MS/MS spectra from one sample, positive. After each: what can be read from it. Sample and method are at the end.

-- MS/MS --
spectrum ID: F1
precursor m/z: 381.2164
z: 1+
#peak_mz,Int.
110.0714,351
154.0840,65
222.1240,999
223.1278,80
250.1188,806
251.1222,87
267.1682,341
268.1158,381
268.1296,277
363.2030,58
By mass alone: 110.0714 C5H8N3+. Often a marker: 110.0714 (histidine immonium); isomers are possible. Observed at 233 s.

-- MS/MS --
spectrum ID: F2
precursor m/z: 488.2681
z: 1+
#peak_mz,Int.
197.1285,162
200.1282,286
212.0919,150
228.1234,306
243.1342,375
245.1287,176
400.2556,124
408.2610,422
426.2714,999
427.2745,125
No annotation. Observed at 230 s.

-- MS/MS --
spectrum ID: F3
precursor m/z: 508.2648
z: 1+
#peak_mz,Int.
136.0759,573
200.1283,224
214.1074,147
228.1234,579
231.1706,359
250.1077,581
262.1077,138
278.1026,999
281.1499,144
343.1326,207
C25H38N3O8+; most likely C25H37N3O8 as [M+H]+. No structure assigned. Confidence 0.87. Observed at 233 s.
Annotated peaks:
  136.0759 = C8H10NO+
  200.1283 = C10H18NO3+
  214.1074 = C10H16NO4+
  228.1234 = C11H18NO4+
  231.1706 = C11H23N2O3+
  250.1077 = C13H16NO4+
  262.1077 = C14H16NO4+
  278.1026 = C14H16NO5+
  281.1499 = C14H21N2O4+

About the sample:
Sample origin: Filimonas sp. YR581
Instrument: Q Exactive
Run details: method: C18 reverse phase, positive mode, Q Exactive; strain: Filimonas sp. YR581; material: culture supernatant; medium: R2A; extract: methanol-water (1:1)
Project: Populus trees 153 microbial isolates
